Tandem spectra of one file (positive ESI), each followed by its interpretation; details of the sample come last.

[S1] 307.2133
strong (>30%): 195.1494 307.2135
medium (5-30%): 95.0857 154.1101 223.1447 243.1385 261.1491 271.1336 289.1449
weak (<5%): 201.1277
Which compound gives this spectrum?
Fragments with one fitting formula: 95.0857 C7H11+. Elutes at 5.9 min.

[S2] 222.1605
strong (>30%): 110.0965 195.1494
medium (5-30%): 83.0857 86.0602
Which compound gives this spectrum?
C12H20N3O+; most likely C12H19N3O as [M+H]+. No structure assigned. Estimated probability 0.87. Elutes at 5.9 min.
Peak assignments: 195.1494 C11H19N2O+; 110.0965 C7H12N+; 86.0602 C4H8NO+; 83.0857 C6H11+

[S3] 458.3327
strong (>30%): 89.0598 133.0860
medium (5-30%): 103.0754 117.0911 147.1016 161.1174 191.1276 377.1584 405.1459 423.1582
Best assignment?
C21H48NO9+; most likely C21H44O9 as [M+NH4]+. No structure assigned. Class: Organooxygen compounds. Estimated probability 0.89. Elutes at 6.1 min.
Peak assignments: 191.1276 C9H19O4+; 161.1174 C8H17O3+; 147.1016 C7H15O3+; 133.0860 C6H13O3+; 117.0911 C6H13O2+; 103.0754 C5H11O2+; 89.0598 C4H9O2+
Candidates for C21H44O9 [M+NH4]+, with the chance of each: CC(CO)OCC(C)OCC(C)OCC(C)OCC(C)OCCOCCOCCO (in silico), p=0.09; CC(O)COC(C)COC(C)COC(C)COC(C)COCCOCCOCCO (in silico), p=0.04; none of these, p=0.87

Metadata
Source given for the study: environmental samples
Mass spectrometer: Q Exactive
Sample: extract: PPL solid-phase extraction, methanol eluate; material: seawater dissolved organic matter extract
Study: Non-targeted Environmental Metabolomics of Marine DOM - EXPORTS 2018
